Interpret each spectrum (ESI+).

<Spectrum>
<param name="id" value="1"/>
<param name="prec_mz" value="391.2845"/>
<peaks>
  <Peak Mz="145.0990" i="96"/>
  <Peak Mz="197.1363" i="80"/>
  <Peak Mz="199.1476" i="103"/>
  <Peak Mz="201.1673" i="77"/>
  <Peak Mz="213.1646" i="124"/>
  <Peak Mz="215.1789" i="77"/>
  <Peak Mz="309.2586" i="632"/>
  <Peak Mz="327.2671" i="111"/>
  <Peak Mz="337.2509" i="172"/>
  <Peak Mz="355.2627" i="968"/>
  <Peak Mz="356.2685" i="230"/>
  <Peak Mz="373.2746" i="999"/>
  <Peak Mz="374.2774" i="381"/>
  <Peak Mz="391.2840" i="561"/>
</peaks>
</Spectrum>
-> The ion is C24H39O4+. This scan alone may not settle the call. It comes off at 6.3 min.

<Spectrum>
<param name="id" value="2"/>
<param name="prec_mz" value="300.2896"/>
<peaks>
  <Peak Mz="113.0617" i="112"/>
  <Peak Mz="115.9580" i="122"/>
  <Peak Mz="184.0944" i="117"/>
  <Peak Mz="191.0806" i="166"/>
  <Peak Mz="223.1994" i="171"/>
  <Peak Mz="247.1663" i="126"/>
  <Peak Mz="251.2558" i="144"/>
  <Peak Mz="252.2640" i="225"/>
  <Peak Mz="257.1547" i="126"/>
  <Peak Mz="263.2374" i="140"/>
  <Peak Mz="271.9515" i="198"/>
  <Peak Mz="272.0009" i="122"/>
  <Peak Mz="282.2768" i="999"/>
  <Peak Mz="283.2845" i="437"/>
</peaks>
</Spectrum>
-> The ion is C18H38NO2+. Much of the strong signal is not assigned to this ion. It comes off at 6.8 min.

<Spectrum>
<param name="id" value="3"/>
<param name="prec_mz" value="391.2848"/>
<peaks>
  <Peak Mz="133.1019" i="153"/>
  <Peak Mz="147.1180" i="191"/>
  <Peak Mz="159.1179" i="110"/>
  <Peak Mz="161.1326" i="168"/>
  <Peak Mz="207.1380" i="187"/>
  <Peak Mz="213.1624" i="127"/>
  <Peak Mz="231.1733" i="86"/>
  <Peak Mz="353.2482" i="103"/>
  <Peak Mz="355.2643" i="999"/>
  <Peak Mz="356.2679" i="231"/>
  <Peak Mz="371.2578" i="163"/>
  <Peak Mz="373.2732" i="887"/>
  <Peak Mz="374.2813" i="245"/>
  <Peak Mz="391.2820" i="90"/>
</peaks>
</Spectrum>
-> Tentatively cholic acid, CC(CCC(=O)O)C1CCC2C3C(O)CC4CC(O)CCC4(C)C3CC(O)C12C or a related isomer (C24H40O5, [M+H-H2O]+). It comes off at 5.6 min.
Fragment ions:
  m/z 391.2820 C24H39O4+ (precursor)
  m/z 374.2813 C24H38O3+•
  m/z 355.2643 C24H35O2+ (loss of 2 H2O)
  m/z 207.1380 C13H19O2+ (loss of C11H20O2)
  m/z 161.1326 C12H17+
  m/z 159.1179 C12H15+
  m/z 147.1180 C11H15+
  m/z 133.1019 C10H13+
Ranked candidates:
  3beta-Hydroxy-11-oxo-5beta-cholan-24-oic Acid, CC(CCC(=O)O)C1CCC2C3CCC4CC(O)CCC4(C)C3C(=O)CC12C as [M+H]+: 6%
  cholic acid, CC(CCC(=O)O)C1CCC2C3C(O)CC4CC(O)CCC4(C)C3CC(O)C12C as [M+H-H2O]+: 4%
  3a,7k-chenodeoxy-cholic-acid, CC(CCC(=O)O)C1CCC2C3C(=O)CC4CC(O)CCC4(C)C3CCC12C as [M+H]+: 4%
  none of these: 86%

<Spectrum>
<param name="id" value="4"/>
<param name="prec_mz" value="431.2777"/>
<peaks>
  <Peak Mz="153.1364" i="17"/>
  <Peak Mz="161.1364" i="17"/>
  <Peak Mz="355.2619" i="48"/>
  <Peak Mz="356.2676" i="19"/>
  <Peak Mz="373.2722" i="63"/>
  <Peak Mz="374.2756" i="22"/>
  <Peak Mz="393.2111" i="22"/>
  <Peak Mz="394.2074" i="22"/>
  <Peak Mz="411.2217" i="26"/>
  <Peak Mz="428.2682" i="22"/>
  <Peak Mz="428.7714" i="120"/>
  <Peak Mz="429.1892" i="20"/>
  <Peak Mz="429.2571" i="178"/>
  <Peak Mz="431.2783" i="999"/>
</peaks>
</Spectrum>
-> The ion is C24H40NaO5+. This scan alone may not settle the call. It comes off at 5.6 min.

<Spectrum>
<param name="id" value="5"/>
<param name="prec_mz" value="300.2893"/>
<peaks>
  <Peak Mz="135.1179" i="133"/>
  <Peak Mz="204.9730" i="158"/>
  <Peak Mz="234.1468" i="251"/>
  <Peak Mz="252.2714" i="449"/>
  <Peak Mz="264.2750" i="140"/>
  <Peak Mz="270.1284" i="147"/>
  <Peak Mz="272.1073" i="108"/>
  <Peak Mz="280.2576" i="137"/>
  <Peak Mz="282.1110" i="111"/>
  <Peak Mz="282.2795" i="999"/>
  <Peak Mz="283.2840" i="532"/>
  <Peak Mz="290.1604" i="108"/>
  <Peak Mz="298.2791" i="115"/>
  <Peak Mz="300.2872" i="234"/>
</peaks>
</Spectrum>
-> The ion is C18H38NO2+. Much of the strong signal is not assigned to this ion. It comes off at 6.8 min.

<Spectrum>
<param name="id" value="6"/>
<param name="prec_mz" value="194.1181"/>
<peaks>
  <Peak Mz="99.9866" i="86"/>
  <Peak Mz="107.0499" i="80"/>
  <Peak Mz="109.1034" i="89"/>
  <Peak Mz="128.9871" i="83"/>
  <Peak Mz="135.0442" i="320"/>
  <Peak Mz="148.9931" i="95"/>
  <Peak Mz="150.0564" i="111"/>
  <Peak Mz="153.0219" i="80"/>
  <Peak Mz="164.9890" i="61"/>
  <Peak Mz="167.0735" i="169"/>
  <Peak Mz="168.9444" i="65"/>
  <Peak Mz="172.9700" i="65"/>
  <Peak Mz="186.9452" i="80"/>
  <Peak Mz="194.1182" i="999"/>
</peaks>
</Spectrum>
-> Ion formula probably C11H16NO2+. This scan alone may not settle the call. It comes off at 6.4 min.

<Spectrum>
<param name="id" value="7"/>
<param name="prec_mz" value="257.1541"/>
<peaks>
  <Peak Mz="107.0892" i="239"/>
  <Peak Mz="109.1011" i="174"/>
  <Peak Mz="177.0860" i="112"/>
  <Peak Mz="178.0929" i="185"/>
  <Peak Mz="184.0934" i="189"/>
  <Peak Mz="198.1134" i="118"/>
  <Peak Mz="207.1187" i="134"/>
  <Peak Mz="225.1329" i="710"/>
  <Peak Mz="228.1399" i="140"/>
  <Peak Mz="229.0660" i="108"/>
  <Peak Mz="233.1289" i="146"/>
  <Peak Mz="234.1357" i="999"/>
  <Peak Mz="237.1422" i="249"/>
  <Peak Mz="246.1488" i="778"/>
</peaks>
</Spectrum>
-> Small ions: 109.1011 C8H13+. It comes off at 6.8 min.

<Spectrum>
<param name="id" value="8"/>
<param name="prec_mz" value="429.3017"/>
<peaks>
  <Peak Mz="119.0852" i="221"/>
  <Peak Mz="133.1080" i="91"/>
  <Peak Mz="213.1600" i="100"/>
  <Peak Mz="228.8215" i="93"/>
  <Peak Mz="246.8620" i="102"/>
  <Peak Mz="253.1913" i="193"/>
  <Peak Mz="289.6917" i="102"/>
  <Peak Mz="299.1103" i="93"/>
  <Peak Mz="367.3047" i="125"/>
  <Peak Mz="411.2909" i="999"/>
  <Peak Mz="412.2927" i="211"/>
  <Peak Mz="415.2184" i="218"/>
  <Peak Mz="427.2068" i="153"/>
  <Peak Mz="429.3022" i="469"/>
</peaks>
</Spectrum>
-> The ion is C27H41O4+. This scan alone may not settle the call. It comes off at 6.1 min.
Fragment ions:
  m/z 411.2909 C27H39O3+ (loss of H2O)
  m/z 119.0852 C9H11+

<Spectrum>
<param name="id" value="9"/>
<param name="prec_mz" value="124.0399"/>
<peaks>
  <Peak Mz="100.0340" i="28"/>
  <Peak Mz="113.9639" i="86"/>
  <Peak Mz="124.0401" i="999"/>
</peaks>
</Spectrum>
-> Ion formula probably C6H6NO2+. It comes off at 6.5 min.

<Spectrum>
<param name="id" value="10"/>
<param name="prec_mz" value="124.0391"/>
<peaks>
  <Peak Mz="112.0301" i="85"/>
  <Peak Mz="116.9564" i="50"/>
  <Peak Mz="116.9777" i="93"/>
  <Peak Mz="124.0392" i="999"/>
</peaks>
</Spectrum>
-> Ion formula probably C6H6NO2+. It comes off at 6.5 min.

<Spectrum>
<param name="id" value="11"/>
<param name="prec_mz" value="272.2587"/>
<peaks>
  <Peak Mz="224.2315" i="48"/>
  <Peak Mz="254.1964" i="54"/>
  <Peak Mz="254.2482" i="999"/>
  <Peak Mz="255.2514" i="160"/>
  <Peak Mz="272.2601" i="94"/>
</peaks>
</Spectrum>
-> The ion is C16H34NO2+. This scan alone may not settle the call. It comes off at 6.1 min.
Fragment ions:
  m/z 272.2601 C16H34NO2+ (precursor)
  m/z 254.2482 C16H32NO+ (loss of H2O)
Ranked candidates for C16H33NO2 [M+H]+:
  3-dehydrohexadecasphinganine, CCCCCCCCCCCCCC(=O)C(N)CO: 13%
  none of these: 87%

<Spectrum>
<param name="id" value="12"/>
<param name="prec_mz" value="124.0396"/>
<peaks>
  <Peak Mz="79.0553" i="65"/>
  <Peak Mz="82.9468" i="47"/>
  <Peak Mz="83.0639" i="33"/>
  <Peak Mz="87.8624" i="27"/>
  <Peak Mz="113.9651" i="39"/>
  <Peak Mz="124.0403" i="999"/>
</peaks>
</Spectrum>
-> Ion formula probably C6H6NO2+. It comes off at 5.9 min.

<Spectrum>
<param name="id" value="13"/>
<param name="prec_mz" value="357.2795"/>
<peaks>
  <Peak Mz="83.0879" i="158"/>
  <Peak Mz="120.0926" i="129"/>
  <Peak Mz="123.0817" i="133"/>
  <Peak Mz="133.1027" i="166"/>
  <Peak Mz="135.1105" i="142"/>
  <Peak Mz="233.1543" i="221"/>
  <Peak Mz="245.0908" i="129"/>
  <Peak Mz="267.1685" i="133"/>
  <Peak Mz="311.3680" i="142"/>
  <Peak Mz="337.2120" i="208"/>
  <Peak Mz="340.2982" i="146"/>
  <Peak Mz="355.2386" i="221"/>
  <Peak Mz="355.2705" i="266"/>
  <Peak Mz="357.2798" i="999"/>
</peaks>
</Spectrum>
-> The ion is C24H37O2+. This scan alone may not settle the call. Much of the strong signal is not assigned to this ion. It comes off at 5.9 min.

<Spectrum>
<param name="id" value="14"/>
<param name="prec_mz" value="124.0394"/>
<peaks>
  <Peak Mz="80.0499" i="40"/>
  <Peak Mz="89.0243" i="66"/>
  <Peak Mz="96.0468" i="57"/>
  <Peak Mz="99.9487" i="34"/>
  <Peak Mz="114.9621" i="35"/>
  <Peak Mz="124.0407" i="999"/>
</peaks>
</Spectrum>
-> C6H6NO2+; most likely C6H5NO2 as [M+H]+. No structure assigned. It comes off at 6.0 min.

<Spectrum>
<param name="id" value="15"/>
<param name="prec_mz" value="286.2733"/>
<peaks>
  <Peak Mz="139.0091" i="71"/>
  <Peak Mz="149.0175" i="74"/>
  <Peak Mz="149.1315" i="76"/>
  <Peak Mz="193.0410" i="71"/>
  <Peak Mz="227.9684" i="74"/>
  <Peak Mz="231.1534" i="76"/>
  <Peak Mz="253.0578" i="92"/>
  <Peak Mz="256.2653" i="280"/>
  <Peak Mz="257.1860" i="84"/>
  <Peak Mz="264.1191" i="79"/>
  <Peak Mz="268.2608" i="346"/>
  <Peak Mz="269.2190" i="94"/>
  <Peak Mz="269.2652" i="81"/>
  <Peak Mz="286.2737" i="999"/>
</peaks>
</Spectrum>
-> The ion is C17H36NO2+. This scan alone may not settle the call. It comes off at 6.8 min.

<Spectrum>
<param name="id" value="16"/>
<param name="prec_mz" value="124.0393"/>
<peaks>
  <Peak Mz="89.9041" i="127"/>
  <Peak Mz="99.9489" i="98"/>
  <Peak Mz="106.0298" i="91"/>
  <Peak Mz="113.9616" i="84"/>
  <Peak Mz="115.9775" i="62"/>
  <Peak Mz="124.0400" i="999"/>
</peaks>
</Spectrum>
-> C6H6NO2+; most likely C6H5NO2 as [M+H]+. No structure assigned. It comes off at 7.1 min.

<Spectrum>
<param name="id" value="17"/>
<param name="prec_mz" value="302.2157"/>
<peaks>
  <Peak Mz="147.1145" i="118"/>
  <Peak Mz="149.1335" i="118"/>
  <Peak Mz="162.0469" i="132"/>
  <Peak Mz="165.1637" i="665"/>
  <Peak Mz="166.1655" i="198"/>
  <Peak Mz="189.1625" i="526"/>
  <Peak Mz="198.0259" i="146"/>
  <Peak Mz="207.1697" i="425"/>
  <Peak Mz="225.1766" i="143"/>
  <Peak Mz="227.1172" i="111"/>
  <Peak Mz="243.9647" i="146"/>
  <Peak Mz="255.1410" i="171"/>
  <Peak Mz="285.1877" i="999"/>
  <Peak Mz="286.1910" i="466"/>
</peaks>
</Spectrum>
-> Small ions: 165.1637 C12H21+. It comes off at 5.9 min.

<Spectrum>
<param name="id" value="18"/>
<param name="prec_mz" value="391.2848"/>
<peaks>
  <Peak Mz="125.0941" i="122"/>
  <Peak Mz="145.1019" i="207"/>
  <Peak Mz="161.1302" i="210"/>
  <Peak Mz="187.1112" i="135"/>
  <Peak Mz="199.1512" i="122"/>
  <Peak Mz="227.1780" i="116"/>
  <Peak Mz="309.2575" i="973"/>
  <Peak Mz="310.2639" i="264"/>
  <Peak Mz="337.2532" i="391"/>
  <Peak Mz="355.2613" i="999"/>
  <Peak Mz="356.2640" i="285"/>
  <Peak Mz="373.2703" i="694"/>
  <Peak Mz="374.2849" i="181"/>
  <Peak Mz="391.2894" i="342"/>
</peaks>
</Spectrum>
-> The ion is C24H39O4+. This scan alone may not settle the call. It comes off at 6.3 min.

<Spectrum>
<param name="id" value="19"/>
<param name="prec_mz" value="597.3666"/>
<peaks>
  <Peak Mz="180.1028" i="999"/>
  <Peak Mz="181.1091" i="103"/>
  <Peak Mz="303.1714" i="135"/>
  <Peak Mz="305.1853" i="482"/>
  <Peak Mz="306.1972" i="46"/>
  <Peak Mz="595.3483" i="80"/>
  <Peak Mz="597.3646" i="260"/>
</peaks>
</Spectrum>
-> Tentatively Stercobilinogen, CCC1C(=O)NC(Cc2[nH]c(Cc3[nH]c(CC4NC(=O)C(C)C4CC)c(C)c3CCC(=O)O)c(CCC(=O)O)c2C)C1C (C33H48N4O6, [M+H]+). Class: Tetrapyrroles and derivatives. It comes off at 6.0 min.
Fragment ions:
  m/z 597.3646 C33H49N4O6+ (precursor)
  m/z 306.1972 C20H24N3+
  m/z 303.1714 C17H23N2O3+
  m/z 180.1028 C10H14NO2+
Ranked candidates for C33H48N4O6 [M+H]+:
  Stercobilinogen, CCC1C(=O)NC(Cc2[nH]c(Cc3[nH]c(CC4NC(=O)C(C)C4CC)c(C)c3CCC(=O)O)c(CCC(=O)O)c2C)C1C: 70%
  none of these: 30%

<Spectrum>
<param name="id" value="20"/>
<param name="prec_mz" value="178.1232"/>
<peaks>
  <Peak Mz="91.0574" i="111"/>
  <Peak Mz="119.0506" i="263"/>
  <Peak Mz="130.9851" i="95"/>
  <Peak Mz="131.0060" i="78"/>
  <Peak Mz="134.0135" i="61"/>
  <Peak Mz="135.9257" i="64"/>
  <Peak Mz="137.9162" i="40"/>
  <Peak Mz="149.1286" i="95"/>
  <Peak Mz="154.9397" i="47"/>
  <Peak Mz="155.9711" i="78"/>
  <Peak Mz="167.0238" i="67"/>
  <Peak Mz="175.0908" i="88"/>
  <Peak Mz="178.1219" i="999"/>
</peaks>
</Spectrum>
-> The ion is C11H16NO+. This scan alone may not settle the call. It comes off at 6.9 min.

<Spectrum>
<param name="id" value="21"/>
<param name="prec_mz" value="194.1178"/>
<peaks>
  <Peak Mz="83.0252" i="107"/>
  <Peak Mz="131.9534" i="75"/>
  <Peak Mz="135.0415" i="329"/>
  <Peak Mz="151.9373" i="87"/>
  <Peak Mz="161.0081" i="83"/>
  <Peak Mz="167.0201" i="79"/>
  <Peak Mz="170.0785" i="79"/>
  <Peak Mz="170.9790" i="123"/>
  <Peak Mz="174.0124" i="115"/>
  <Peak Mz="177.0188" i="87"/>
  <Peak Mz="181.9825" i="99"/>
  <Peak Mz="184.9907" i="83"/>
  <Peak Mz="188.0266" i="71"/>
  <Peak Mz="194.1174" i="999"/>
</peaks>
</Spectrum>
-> Ion formula probably C11H16NO2+. This scan alone may not settle the call. It comes off at 6.9 min.

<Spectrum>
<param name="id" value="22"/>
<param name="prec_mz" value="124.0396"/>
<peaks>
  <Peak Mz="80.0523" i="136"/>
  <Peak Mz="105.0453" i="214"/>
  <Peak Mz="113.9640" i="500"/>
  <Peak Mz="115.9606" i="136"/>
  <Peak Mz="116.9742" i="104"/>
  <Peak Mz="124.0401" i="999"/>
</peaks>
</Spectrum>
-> Ion formula probably C6H6NO2+. It comes off at 6.6 min.

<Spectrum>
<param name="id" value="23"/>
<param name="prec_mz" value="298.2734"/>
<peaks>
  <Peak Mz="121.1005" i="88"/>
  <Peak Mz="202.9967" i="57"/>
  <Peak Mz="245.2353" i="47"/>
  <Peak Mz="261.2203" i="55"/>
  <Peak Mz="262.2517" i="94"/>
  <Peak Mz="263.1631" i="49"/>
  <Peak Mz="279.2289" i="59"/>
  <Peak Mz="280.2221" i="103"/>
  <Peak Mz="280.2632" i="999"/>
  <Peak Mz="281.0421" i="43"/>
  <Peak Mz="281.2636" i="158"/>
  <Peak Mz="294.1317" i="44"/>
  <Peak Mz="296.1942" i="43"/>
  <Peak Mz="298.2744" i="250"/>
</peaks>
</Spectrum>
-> C18H36NO2+; most likely C18H35NO2 as [M+H]+. No structure assigned. It comes off at 6.3 min.
Fragment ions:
  m/z 298.2744 C18H36NO2+ (precursor)
  m/z 280.2632 C18H34NO+ (loss of H2O)
Ranked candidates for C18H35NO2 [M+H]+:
  Cassine, CC(=O)CCCCCCCCCCC1CCC(O)C(C)N1: 39%
  none of these: 61%

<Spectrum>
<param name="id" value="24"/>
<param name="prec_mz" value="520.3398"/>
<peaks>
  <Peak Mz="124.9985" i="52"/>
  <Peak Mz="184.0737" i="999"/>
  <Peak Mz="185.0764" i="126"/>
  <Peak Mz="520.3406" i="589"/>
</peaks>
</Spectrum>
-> C26H51NO7P+; most likely C26H50NO7P as [M+H]+. No structure assigned. This scan alone may not settle the call. It comes off at 7.1 min.
Fragment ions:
  m/z 520.3406 C26H51NO7P+ (precursor)
  m/z 184.0737 C5H15NO4P+

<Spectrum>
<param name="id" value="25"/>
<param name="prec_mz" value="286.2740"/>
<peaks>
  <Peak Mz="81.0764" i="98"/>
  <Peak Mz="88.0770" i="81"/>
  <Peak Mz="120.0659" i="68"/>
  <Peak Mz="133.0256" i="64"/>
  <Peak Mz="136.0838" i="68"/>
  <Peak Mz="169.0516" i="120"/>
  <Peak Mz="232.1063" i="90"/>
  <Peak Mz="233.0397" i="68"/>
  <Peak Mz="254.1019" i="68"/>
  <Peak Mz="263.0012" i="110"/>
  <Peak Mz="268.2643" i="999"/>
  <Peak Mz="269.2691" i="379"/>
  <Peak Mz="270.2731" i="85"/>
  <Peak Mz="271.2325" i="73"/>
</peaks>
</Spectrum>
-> C17H36NO2+; most likely C17H35NO2 as [M+H]+. No structure assigned. It comes off at 6.5 min.
Fragment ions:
  m/z 268.2643 C17H34NO+ (loss of H2O)

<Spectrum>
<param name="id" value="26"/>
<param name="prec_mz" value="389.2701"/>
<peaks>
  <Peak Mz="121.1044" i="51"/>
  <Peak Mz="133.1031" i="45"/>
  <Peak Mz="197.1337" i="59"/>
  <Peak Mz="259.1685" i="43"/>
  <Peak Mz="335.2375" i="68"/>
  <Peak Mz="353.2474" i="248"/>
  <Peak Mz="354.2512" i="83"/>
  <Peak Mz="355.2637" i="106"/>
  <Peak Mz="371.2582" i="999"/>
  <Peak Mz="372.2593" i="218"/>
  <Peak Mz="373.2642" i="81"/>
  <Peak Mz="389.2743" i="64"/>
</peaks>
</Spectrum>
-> The ion is C24H37O4+. This scan alone may not settle the call. It comes off at 5.6 min.
Fragment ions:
  m/z 389.2743 C24H37O4+ (precursor)
  m/z 371.2582 C24H35O3+ (loss of H2O)
  m/z 353.2474 C24H33O2+ (loss of 2 H2O)
  m/z 335.2375 C24H31O+ (loss of 3 H2O)
  m/z 197.1337 C15H17+ (loss of C9H20O4)
Ranked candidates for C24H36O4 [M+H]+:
  3,6-Diketocholanic acid, CC(CCC(=O)O)C1CCC2C3CC(=O)C4CC(=O)CCC4(C)C3CCC12C: 13%
  3beta-Hydroxy-11-oxo-5beta-chol-8-en-24-oic Acid, CC(CCC(=O)O)C1CCC2C3=C(C(=O)CC21C)C1(C)CCC(O)CC1CC3: 3%
  none of these: 84%

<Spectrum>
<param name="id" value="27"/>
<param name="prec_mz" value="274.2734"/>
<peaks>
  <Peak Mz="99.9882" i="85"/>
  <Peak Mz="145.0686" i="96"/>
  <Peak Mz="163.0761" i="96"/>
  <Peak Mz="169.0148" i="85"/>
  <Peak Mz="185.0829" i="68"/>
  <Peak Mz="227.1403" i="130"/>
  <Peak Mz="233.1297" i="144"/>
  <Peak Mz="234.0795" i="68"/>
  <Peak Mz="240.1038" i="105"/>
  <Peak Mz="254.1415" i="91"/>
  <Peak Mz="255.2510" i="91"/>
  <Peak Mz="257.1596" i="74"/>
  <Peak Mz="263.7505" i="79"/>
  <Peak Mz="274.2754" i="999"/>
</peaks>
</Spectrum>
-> Ion formula probably C16H36NO2+. This scan alone may not settle the call. It comes off at 5.8 min.

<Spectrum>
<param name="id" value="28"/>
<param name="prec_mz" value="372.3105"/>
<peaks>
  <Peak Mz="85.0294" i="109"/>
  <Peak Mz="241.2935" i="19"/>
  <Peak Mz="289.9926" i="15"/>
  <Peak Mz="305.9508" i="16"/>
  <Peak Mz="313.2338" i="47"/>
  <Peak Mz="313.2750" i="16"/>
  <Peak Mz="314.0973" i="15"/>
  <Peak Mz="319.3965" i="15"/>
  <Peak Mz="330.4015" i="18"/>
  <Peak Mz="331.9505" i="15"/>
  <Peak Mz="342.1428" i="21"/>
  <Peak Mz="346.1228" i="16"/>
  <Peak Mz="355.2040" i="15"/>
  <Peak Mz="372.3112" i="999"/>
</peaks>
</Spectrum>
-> Ion formula probably C21H42NO4+. It comes off at 7.0 min.

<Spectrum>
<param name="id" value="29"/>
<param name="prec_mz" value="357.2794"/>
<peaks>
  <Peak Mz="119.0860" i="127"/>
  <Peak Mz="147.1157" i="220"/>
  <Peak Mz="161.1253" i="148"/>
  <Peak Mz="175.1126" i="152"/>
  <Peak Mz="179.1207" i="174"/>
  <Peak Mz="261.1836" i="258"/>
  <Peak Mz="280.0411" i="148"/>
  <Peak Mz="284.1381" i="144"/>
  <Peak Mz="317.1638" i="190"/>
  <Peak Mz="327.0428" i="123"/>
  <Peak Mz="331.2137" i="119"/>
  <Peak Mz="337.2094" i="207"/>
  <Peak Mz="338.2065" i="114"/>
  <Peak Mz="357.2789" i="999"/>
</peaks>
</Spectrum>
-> The ion is C24H37O2+. This scan alone may not settle the call. It comes off at 6.2 min.

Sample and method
Species: Mus musculus
MS platform: maXis
Preparation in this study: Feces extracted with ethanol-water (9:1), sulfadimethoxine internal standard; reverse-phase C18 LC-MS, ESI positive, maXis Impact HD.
Time: 11 months
Strain: C57Bl/6
Material: feces
Genotype: wild type
Method: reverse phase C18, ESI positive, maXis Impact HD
Health: NASH, obesity, HCC
Antibiotics: none
Treatment: high-fat diet
Extract: ethanol-water (9:1)
Dataset: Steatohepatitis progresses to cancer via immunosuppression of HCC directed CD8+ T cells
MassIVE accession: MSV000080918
